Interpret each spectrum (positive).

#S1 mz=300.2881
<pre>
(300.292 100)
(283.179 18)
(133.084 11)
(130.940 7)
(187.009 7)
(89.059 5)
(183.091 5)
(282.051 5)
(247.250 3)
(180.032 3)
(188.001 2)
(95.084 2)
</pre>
Ion formula probably C18H38NO2+. It comes off at 2.5 min.

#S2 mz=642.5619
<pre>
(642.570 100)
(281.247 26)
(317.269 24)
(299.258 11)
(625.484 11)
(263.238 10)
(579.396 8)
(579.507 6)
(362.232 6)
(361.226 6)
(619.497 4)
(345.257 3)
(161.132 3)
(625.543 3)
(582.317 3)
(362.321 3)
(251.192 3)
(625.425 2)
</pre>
By mass alone: 161.132 C12H17+. Candidate ion formulas, none certain: C38H76NO6+ 0.16. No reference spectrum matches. It comes off at 2.9 min.

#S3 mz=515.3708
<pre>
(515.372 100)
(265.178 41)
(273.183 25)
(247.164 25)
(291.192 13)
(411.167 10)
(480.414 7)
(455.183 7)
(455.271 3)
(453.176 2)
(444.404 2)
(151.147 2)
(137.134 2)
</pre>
Ion formula probably C30H52NaO5+. A better scan would help confirm this. It comes off at 2.3 min.
Peak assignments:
151.147 C11H19+
273.183 C16H26NaO2+
291.192 C16H28NaO3+
515.372 precursor

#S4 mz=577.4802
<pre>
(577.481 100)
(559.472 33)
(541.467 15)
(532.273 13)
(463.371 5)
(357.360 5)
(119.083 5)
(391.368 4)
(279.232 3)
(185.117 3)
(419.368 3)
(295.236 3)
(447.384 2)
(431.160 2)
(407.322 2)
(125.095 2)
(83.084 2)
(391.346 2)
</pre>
C36H65O5+; most likely C36H64O5 as [M+H]+. No structure assigned. It comes off at 2.6 min.

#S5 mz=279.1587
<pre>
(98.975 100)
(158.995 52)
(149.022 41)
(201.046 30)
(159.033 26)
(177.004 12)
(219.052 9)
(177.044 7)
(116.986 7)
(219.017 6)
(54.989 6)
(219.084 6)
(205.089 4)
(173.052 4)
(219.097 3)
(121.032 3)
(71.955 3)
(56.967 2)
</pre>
Likely calcium adduct ion: CaC10H27N2O4+. It comes off at 2.9 min.

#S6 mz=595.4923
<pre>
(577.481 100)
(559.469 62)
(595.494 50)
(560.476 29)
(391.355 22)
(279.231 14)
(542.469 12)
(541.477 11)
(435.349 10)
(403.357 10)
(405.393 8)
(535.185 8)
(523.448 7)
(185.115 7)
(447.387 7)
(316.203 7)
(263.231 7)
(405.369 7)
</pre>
C36H67O6+; most likely C36H66O6 as [M+H]+. No structure assigned. It comes off at 2.3 min.
Peak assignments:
279.231 C18H31O2+
391.355 C26H47O2+
403.357 C27H47O2+ loss of C9H20O4
435.349 C27H47O4+ loss of C9H20O2
447.387 C29H51O3+ loss of C7H16O3
523.448 C36H59O2+ loss of H8O4
542.469 C36H62O3+•
559.469 C36H63O4+ loss of 2 H2O
577.481 C36H65O5+ loss of H2O
595.494 precursor

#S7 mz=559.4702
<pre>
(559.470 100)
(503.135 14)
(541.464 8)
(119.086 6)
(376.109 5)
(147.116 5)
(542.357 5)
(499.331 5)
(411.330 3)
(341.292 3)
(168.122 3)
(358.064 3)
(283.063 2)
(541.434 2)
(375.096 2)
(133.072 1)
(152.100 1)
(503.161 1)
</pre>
Ion formula probably C36H63O4+. This ion alone may not settle the call. It comes off at 3.0 min.

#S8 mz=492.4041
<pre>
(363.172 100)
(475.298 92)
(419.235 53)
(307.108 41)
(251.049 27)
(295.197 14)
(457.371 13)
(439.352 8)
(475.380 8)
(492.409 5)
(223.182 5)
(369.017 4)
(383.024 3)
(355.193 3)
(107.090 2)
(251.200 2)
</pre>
Ion formula probably C30H54NO4+. This spectrum alone may not be enough to confirm it. Much of the strong signal is not assigned to this ion. It comes off at 2.3 min.

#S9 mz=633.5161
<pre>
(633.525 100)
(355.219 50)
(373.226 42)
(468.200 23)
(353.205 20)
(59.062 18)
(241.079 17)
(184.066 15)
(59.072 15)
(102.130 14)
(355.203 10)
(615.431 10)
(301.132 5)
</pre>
Ion formula probably C38H69N2O5+. This ion alone may not settle the call. It comes off at 2.6 min.

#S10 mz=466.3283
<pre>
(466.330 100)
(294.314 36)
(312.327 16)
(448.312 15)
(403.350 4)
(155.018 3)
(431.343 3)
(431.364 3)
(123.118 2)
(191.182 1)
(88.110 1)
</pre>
The ion is C23H49NO6P+. A better scan would help confirm this. It comes off at 2.9 min.
Peak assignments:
294.314 C20H40N+ loss of C3H9O6P
312.327 C20H42NO+ loss of C3H7O5P
466.330 precursor

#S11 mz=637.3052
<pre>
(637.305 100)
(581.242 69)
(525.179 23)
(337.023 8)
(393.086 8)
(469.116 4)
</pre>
Ion formula probably C33H51O8P2+. This ion alone may not settle the call. It comes off at 2.6 min.
Peak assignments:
393.086 C15H23O8P2+
469.116 C21H27O8P2+ loss of C12H24
525.179 C25H35O8P2+ loss of C8H16
581.242 C29H43O8P2+ loss of C4H8
637.305 precursor

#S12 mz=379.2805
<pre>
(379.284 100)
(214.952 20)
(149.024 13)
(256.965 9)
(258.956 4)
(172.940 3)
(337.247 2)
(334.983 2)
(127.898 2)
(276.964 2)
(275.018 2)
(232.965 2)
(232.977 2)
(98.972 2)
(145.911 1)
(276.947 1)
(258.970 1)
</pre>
The ion is C21H40NaO4+. This ion alone may not settle the call. It comes off at 3.0 min.

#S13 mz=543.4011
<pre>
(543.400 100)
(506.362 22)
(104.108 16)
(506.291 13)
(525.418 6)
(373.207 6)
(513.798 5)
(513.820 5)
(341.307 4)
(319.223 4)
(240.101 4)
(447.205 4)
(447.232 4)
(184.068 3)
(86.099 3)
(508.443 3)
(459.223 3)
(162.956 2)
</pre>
Ion formula probably C32H56NaO5+. This ion alone may not settle the call. It comes off at 2.3 min.

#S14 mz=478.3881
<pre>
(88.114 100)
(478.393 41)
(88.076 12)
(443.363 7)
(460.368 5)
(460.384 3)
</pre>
The ion is C29H52NO4+. A better scan would help confirm this. It comes off at 2.9 min.

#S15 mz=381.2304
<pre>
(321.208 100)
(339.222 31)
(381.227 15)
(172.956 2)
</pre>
Precursor loses C2H2O to 339.222. Candidate ion formulas, none certain: C18H37O6S+ 0.37. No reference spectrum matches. It comes off at 2.5 min.

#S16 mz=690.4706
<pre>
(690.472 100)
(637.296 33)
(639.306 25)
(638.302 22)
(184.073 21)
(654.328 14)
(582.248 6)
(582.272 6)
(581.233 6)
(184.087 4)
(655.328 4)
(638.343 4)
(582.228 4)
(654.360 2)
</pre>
Ion formula probably C36H69NO9P+. It comes off at 2.6 min.

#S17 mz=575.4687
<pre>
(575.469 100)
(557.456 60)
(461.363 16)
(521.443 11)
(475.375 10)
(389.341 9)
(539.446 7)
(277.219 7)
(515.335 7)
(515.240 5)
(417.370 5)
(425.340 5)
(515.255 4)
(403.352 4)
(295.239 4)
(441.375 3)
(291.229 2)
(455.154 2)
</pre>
Ion formula probably C36H63O5+. A better scan would help confirm this. It comes off at 2.5 min.
Peak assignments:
389.341 C26H45O2+ loss of C10H18O3
417.370 C28H49O2+ loss of C8H14O3
441.375 C30H49O2+ loss of C6H14O3
461.363 C29H49O4+ loss of C7H14O
475.375 C30H51O4+ loss of C6H12O
539.446 C36H59O3+ loss of 2 H2O
557.456 C36H61O4+ loss of H2O
575.469 precursor

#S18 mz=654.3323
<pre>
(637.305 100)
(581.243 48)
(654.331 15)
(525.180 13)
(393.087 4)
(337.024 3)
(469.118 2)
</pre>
[M+NH4]+ of C33H50O8P2; best candidate, uncertain: CC(C)(C)c1ccc(OP2(=O)OCC3(CO2)COP(=O)(Oc2ccc(C(C)(C)C)cc2C(C)(C)C)OC3)c(C(C)(C)C)c1. It comes off at 2.8 min.
Peak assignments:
525.180 C25H35O8P2+ loss of C8H19N
581.243 C29H43O8P2+ loss of C4H11N
637.305 C33H51O8P2+ loss of NH3
654.331 precursor
Candidates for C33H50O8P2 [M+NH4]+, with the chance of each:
CC(C)(C)c1ccc(OP2(=O)OCC3(CO2)COP(=O)(Oc2ccc(C(C)(C)C)cc2C(C)(C)C)OC3)c(C(C)(C)C)c1 (0.63)
none of these (0.37)

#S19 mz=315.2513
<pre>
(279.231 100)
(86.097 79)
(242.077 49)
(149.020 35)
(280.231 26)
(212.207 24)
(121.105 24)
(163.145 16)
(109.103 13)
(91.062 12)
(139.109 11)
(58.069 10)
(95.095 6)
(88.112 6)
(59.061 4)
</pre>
Precursor loses 2 H2O to 279.231. By mass alone: 88.112 C5H14N+, 86.097 C5H12N+. Often a marker: 86.097 (leucine or isoleucine immonium); isomers are possible. Formula: undetermined. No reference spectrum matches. It comes off at 2.5 min.

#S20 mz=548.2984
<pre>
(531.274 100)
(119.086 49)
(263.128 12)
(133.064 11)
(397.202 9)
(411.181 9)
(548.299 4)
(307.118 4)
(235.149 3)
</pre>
C33H42NO6+; most likely C33H38O6 as [M+NH4]+. No structure assigned. It comes off at 2.6 min.
Peak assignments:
119.086 C9H11+
133.064 C9H9O+
263.128 C15H19O4+
397.202 C24H29O5+ loss of C9H13NO
411.181 C24H27O6+ loss of C9H15N
531.274 C33H39O6+ loss of NH3
548.299 precursor

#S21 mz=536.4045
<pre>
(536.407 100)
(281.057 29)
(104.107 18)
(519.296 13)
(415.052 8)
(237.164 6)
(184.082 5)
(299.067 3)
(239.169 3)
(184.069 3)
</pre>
Ion formula probably C28H59NO6P+. It comes off at 2.9 min.

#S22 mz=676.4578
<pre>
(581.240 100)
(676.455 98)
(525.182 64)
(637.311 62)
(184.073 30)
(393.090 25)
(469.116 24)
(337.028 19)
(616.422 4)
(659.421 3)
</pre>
Ion formula probably C35H67NO9P+. It comes off at 2.6 min.

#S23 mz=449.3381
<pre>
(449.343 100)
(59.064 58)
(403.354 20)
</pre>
The ion is C29H46NaO2+. This ion alone may not settle the call. It comes off at 2.5 min.

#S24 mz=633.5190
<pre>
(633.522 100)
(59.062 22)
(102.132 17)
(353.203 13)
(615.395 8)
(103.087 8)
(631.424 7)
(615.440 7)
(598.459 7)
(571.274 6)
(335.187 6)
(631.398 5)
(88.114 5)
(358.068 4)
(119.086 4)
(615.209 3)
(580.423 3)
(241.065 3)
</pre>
By mass alone: 119.086 C9H11+, 103.087 C4H11N2O+. Formula: undetermined. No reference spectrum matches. It comes off at 3.0 min.

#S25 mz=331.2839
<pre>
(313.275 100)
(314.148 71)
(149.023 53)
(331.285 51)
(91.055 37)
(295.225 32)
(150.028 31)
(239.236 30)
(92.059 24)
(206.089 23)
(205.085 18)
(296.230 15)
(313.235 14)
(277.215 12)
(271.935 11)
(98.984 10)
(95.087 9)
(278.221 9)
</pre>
Tentatively the lipid MG 16:0 (C19H38O4, [M+H]+). It comes off at 2.8 min.

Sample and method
Source: Homo sapiens
Material: plasma
Clinical group: metabolic syndrome
Time: visit 3
Dataset: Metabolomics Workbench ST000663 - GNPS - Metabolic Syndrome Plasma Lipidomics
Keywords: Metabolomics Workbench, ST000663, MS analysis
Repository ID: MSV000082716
